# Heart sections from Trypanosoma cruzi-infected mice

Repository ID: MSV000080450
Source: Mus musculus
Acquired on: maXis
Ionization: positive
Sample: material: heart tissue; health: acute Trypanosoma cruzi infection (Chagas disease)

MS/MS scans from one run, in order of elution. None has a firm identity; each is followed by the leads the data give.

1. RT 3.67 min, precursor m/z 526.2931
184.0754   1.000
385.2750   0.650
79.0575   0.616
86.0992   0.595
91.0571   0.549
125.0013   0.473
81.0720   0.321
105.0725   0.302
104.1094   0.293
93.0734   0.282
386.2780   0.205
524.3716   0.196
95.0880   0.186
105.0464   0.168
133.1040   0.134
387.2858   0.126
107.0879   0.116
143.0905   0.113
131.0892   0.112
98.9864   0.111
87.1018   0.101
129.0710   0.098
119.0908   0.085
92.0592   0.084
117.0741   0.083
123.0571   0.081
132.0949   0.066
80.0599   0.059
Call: Ion formula C27H45NO7P+; adduct and structure open. This scan alone may not settle the call. Some main peaks are unassigned, so the spectrum may be mixed.

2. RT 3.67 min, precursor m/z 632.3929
184.0762   1.000
491.3733   0.292 "C30H51O5+ (loss of C2H8NO4P)"
109.0673   0.257
81.0727   0.241
86.0997   0.211
125.0035   0.161
79.0574   0.123
492.3758   0.120
225.1129   0.115 "C12H17O4+"
105.0695   0.091 "C8H9+"
632.3889   0.081 "C32H59NO9P+ (precursor)"
85.0308   0.070
151.0768   0.059 "C9H11O2+"
95.0885   0.056
91.0541   0.051 "C7H7+"
121.0683   0.050
95.0500   0.047 "C6H7O+"
135.0821   0.046 "C9H11O+"
341.3075   0.046 "C21H41O3+"
123.0824   0.040
98.9874   0.039
493.3851   0.038
93.0700   0.038
267.2729   0.036
185.0807   0.033
147.1166   0.031
209.1190   0.031
106.0729   0.030
Call: Best ion formula, uncertain: C32H59NO9P+. Likely class: Glycerophospholipids. Estimated probability 0.76.

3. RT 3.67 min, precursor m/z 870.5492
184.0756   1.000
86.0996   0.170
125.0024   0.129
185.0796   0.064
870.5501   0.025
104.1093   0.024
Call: Best ion formula, uncertain: C46H81NO12P+. Likely class: Glycerophospholipids. Estimated probability 0.76.
Possible structures (probability): CCCCCC(O)C=CC1C(=O)CC(O)C1CCCCCCC(=O)OC(COC(=O)CCCCCCCCc1oc(CCC)c(C)c1C)COP(=O)(O)OCC[N+](C)(C)C as [M+H]+: 0.15 | CCCCCC(O)C=CC1C(=O)CC(O)C1CCCCCCC(=O)OCC(COP(=O)(O)OCC[N+](C)(C)C)OC(=O)CCCCCCCCc1oc(CCC)c(C)c1C as [M+H]+: 0.08 | CCC=CCC(C=CC1C2CC(OO2)C1CC=CCCCC(=O)OC(COC(=O)CCCCCCCC=CCCCCCCCC)COP(=O)([O-])OCC[N+](C)(C)C)OO as [M+H]+: 0.03 | something else: 0.74

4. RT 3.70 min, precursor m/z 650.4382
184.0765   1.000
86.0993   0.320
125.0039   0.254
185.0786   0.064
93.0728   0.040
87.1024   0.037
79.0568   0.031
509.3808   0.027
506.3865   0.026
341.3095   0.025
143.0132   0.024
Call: Tentatively the lipid PC 25:1;O (C33H65NO9P, [M]+). Estimated probability 0.68.

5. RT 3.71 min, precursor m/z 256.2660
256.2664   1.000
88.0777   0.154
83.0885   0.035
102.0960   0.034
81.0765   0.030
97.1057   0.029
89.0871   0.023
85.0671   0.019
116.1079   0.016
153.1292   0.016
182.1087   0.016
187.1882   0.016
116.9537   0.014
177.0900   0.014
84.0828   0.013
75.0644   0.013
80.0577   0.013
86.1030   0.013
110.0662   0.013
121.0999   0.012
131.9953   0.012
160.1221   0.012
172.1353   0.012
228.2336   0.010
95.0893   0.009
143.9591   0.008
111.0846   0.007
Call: Best ion formula, uncertain: C16H34NO+. Possibly formed in the source.

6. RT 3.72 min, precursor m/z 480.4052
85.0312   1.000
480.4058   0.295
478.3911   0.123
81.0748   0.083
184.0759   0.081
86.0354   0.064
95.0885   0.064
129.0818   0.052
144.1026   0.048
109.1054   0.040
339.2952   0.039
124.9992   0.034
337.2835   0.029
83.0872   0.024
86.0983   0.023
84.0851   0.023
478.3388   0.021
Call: Ion formula C29H54NO4+; adduct and structure open. Some main peaks are unassigned, so the spectrum may be mixed.

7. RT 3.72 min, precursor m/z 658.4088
184.0761   1.000
86.0990   0.345
125.0019   0.259
79.0554   0.045 "C6H7+"
81.0362   0.042
658.4061   0.039 "C32H62NNaO9P+ (precursor)"
185.0802   0.028
87.1020   0.021
503.3757   0.021
135.0840   0.021
Call: Best ion formula, uncertain: C32H62NNaO9P+. This ion alone may not settle the call. Estimated probability 0.70.

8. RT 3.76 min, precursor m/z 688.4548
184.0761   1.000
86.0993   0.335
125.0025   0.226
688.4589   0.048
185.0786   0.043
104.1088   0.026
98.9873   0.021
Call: Best ion formula, uncertain: C36H67NO9P+. Likely class: Glycerophospholipids. Estimated probability 0.88.

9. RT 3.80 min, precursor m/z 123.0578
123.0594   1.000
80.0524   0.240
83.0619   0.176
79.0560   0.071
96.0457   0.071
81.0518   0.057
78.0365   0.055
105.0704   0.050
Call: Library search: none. No formula scored well. Losses from the precursor: HCN to 96.0457, HNCO to 80.0524, CH3NO to 78.0365. By mass alone: 83.0619 C4H7N2+, 79.0560 C6H7+.

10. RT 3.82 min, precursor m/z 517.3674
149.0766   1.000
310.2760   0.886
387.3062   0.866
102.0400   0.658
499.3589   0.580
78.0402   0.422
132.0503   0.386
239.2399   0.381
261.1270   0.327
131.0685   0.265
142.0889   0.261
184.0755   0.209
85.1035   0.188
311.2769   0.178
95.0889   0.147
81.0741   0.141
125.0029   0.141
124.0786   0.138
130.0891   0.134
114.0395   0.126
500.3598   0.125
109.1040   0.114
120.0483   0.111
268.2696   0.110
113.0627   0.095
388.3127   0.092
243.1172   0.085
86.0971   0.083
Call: Ion formula C27H53N2O5S+; adduct and structure open. This scan alone may not settle the call. Some main peaks are unassigned, so the spectrum may be mixed.

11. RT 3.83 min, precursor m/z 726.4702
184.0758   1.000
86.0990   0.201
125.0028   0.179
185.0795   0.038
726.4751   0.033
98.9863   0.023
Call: Best ion formula, uncertain: C39H69NO9P+. This ion alone may not settle the call. Estimated probability 0.74.

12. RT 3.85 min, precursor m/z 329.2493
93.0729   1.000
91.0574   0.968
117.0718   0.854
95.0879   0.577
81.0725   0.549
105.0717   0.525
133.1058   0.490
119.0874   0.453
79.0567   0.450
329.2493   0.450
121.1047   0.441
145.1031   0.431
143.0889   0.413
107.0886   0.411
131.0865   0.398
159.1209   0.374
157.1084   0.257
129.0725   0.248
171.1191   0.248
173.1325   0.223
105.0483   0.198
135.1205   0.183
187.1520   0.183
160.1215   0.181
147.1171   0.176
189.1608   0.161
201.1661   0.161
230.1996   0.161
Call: Ion formula C22H33O2+; adduct and structure open. Some main peaks are unassigned, so the spectrum may be mixed.

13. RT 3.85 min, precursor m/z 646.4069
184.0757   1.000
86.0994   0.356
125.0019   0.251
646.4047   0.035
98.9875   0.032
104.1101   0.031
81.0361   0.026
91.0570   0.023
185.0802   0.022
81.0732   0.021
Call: Best ion formula, uncertain: C33H61NO9P+.

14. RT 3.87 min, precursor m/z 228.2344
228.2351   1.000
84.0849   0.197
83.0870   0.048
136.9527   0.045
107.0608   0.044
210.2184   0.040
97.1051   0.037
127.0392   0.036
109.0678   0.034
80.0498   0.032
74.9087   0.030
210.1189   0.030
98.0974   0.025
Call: Best ion formula, uncertain: C14H30NO+. This scan alone may not settle the call.

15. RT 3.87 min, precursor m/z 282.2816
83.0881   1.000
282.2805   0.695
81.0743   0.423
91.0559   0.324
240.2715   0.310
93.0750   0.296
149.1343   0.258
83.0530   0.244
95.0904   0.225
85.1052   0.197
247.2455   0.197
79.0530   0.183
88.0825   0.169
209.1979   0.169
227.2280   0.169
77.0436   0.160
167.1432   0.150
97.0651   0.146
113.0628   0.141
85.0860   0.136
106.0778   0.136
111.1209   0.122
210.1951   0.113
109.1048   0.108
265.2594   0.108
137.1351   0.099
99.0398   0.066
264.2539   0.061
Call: Best ion formula, uncertain: C18H36NO+. Some main peaks are unassigned, so the spectrum may be mixed.

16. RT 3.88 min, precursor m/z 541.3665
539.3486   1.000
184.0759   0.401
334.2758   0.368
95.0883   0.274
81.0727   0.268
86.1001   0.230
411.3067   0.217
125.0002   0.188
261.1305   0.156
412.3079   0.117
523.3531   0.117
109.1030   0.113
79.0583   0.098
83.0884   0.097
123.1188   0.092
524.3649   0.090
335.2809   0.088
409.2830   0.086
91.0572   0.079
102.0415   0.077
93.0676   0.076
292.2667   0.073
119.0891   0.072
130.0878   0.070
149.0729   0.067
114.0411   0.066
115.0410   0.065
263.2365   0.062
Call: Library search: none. Formula candidates: C29H53N2O5S+ (score 0.24, explains 75%); C32H49N2O5+ (score 0.19, explains 71%). Losses from the precursor: H2O to 523.3531. By mass alone: 123.1188 C9H15+, 109.1030 C8H13+.

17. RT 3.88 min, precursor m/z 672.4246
184.0764   1.000
86.0992   0.462
125.0014   0.341
531.4052   0.201 "C33H55O5+ (loss of C2H8NO4P)"
341.3076   0.154 "C21H41O3+"
149.0987   0.133
91.0572   0.125
81.0721   0.120
131.0881   0.102
105.0726   0.086
672.4238   0.085 "C35H63NO9P+ (precursor)"
79.0562   0.077 "C6H7+"
119.0895   0.075
129.0741   0.068
532.4062   0.067
107.0524   0.059
147.0829   0.053
95.0881   0.052
121.1044   0.050
145.1033   0.048
185.0780   0.047
117.0731   0.046
155.0149   0.043
533.4189   0.040
98.9866   0.038
95.0543   0.037
109.1028   0.035
107.0887   0.035
Call: Best ion formula, uncertain: C35H63NO9P+. Likely class: Glycerophospholipids. Estimated probability 0.76.

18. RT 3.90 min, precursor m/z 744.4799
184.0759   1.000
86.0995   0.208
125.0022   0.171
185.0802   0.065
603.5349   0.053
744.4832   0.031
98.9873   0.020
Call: Likely the lipid PS 33:3 (C39H70NO10P, [M+H]+). Estimated probability 0.90.

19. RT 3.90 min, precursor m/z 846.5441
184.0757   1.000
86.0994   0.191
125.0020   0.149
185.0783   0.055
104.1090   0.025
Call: Tentatively the lipid PC 36:4;O4 (C44H80NO12P, [M+H]+). Estimated probability 0.51.
